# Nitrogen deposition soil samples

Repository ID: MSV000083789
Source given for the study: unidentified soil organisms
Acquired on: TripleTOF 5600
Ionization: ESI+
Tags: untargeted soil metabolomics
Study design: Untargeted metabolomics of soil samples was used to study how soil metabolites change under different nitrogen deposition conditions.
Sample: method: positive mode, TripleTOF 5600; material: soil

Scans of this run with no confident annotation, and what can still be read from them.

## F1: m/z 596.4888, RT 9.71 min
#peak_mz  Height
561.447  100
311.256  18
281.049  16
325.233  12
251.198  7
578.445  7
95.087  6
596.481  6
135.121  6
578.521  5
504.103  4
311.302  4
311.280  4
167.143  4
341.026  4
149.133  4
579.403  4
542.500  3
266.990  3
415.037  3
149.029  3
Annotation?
Tentative composition C35H66NO6+. This ion alone may not settle the call.

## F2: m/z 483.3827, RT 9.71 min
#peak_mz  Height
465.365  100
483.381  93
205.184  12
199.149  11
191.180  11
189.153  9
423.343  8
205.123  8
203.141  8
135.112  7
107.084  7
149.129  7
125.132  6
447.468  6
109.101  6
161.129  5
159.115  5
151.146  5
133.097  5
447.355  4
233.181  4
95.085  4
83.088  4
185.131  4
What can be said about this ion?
C32H51O3+; most likely C32H50O3 as [M+H]+. No structure assigned.

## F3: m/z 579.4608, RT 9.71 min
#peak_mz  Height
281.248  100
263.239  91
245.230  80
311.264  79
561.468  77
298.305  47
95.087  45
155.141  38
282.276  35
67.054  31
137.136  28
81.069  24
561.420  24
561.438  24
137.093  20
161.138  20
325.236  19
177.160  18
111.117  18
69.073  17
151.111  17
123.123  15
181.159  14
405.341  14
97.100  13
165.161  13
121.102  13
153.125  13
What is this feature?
Ion formula C35H63O6+; adduct and structure open.

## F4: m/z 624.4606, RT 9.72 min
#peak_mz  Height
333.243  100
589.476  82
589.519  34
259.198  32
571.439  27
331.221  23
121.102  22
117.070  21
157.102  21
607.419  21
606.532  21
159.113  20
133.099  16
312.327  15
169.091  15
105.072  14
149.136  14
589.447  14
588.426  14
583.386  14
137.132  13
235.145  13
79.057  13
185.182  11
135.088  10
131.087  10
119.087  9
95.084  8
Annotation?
Tentative composition C39H62NO5+. A better scan would help confirm this.

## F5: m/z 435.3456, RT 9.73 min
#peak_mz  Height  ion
179.107  100  C11H15O2+
435.349  71  C27H47O4+ precursor
133.101  61  C10H13+
417.371  59
161.100  58
107.086  30  C8H11+
85.100  18
121.068  11
417.386  10
69.070  8  C5H9+
121.060  5
What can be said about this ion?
C27H47O4+; most likely C27H46O4 as [M+H]+. No structure assigned.
Chance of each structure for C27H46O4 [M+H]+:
3-O-palmitoylloliolide, CCCCCCCCCCCCCCCC(=O)OC1CC(C)(C)C2=CC(=O)OC2(C)C1: 22%
not listed: 78%

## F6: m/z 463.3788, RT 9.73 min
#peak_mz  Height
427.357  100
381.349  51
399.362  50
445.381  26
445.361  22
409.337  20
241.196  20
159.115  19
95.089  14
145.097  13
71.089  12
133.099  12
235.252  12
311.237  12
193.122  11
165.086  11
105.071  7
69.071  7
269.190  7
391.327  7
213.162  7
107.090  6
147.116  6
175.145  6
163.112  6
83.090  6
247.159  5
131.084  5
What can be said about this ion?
Ion formula C29H51O4+; adduct and structure open.

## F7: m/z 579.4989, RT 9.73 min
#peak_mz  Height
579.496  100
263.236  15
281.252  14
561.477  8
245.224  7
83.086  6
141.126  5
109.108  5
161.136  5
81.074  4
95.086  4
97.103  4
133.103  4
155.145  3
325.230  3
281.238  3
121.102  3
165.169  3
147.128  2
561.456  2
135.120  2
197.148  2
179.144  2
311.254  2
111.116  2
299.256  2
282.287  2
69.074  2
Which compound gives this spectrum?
Ion formula C36H67O5+; adduct and structure open.

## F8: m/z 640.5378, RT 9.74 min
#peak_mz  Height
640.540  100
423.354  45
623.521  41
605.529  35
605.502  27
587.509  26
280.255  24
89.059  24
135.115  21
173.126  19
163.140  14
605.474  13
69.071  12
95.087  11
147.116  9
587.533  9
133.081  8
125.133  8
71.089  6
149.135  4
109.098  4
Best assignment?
Neutral losses: H2O + NH3 to 605.502. Low-mass fragments fit 125.133 C9H17+, 89.059 C4H9O2+, 69.071 C5H9+. Commonly read as 89.059 (polyethylene glycol unit), though other structures fit.

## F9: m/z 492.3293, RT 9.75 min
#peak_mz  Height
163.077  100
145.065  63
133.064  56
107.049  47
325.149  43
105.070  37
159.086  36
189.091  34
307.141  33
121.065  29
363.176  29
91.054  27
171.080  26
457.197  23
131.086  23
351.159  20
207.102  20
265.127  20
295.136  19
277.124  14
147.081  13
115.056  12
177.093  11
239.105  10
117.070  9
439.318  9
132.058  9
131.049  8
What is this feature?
Low-mass fragments fit 131.086 C10H11+, 117.070 C9H9+, 105.070 C8H9+, 91.054 C7H7+. Commonly read as 91.054 (benzyl or tropylium), though other structures fit.

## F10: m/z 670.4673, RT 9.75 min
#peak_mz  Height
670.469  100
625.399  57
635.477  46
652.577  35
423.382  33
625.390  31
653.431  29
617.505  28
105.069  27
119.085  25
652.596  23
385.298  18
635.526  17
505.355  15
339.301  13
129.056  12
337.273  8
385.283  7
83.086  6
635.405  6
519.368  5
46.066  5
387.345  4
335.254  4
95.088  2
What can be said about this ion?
Low-mass fragments fit 83.086 C6H11+, 46.066 C2H8N+.

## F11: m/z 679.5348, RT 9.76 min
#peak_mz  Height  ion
449.372  100
338.337  94
231.169  86  C11H23N2O3+
421.380  64  C26H49N2O2+
580.471  50  C33H62N3O5+ (loss of C5H9NO)
566.451  44  C32H60N3O5+
86.098  34
344.258  33  C22H34NO2+
321.318  32  C22H41O+
467.382  30
643.631  24
651.555  23
661.620  22
303.314  22
466.394  18
580.448  17  C36H58N3O3+ (loss of C2H13NO3)
538.436  16
566.420  15  C31H56N3O6+
341.355  15  C21H45N2O+
661.502  14  C38H67N3O6+•
149.133  13  C11H17+
227.175  12  C12H23N2O2+
121.101  11  C9H13+
72.081  11  C4H10N+
213.159  11  C11H21N2O2+
125.099  10
340.348  10
562.462  10
Best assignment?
C38H71N4O6+; most likely C38H70N4O6 as [M+H]+. No structure assigned.

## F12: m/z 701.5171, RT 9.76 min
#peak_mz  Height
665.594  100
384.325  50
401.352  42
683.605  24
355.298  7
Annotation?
Tentative composition C38H70N4NaO6+. This ion alone may not settle the call.

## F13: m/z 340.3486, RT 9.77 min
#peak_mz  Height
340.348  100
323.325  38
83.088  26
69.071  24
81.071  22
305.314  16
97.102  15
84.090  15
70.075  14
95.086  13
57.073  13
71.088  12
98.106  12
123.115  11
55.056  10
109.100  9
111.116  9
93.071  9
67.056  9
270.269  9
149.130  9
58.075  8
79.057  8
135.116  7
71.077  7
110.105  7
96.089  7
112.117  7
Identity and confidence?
Tentative composition C22H44NO+. The selected precursor is its M+2 isotope peak.

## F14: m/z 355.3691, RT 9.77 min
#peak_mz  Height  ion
338.342  100  C22H44NO+ (loss of NH3)
321.314  44
303.308  20
83.086  10  C6H11+
97.102  10  C7H13+
81.070  8  C6H9+
69.071  8  C5H9+
149.131  8
111.116  8  C8H15+
121.100  7
95.087  7
135.115  6
109.102  6  C8H13+
57.071  5
114.090  5
205.196  5
139.109  5
128.110  5
195.173  4  C13H23O+
125.096  4  C8H13O+
107.087  4
97.065  4
111.081  4
93.072  4
163.147  4
207.214  4
240.231  3
85.102  3
Identity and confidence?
Tentative composition C22H47N2O+.

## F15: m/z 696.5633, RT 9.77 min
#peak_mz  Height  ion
679.534  100  C38H71N4O6+ (loss of NH3)
231.169  46
338.343  40  C22H44NO+
449.376  38  C27H49N2O3+
421.379  24  C26H49N2O2+
303.303  20  C22H39+
580.471  19  C33H62N3O5+
86.098  18  C5H12N+
696.560  16  C38H74N5O6+ precursor
566.455  15
344.253  14  C17H34N3O4+
321.318  13
678.623  12
467.385  12  C27H51N2O4+
661.529  9  C38H69N4O5+ (loss of H2O + NH3)
651.549  8
227.177  8  C12H23N2O2+
360.323  7  C19H42N3O3+
321.298  7
185.165  5  C10H21N2O+
466.399  5
121.103  5
149.130  5
213.164  5  C16H21+
566.431  5  C30H56N5O5+
413.280  5
299.220  4
72.082  4  C4H10N+
Which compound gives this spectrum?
C38H74N5O6+; most likely C38H70N4O6 as [M+NH4]+. No structure assigned.

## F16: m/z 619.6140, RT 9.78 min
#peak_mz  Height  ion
338.342  100  C22H44NO+
282.278  63  C18H36NO+
321.317  19  C22H41O+
247.244  17  C18H31+
265.252  11  C18H33O+
135.117  9  C10H15+
303.305  9  C22H39+
566.477  8
339.347  8
111.117  7  C8H15+
81.072  6
149.134  6  C11H17+
121.103  5
95.088  5
109.101  4  C8H13+
83.088  4
601.455  4
97.102  4
139.114  4
123.115  4
191.176  4
125.097  3
165.166  3
What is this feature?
C40H79N2O2+; most likely C40H78N2O2 as [M+H]+. No structure assigned.

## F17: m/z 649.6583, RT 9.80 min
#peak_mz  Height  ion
312.326  100  C20H42NO+
338.341  49  C22H44NO+
321.315  11  C22H41O+
303.305  6  C22H39+
Best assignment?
Tentative composition C42H85N2O2+.

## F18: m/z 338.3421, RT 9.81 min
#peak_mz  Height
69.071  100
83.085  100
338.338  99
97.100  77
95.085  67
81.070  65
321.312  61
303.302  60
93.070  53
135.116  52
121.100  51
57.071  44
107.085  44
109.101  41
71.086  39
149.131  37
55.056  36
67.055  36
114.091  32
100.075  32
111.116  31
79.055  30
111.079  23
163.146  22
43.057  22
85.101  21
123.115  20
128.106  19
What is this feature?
Candidate ion formulas, none certain: C22H44NO+ (score 0.90, explains 67%). Top candidate: [M+H]+ of C22H43NO. Under C22H44NO+: fragment formulas: 114.091 C6H12NO+, 109.101 C8H13+, 107.085 C8H11+, 100.075 C5H10NO+, 97.100 C7H13+, 95.085 C7H11+, 93.070 C7H9+, 85.101 C6H13+, 83.085 C6H11+, 81.070 C6H9+, 79.055 C6H7+, 71.086 C5H11+, 69.071 C5H9+, 67.055 C5H7+, 57.071 C4H9+.

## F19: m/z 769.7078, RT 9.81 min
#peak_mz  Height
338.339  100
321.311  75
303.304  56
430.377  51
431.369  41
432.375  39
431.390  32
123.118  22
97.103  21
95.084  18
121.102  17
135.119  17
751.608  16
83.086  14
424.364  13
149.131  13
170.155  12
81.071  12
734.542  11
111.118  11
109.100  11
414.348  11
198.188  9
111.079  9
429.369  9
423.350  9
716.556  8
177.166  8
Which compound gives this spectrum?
Low-mass fragments fit 170.155 C10H20NO+, 123.118 C9H15+, 121.102 C9H13+, 83.086 C6H11+.
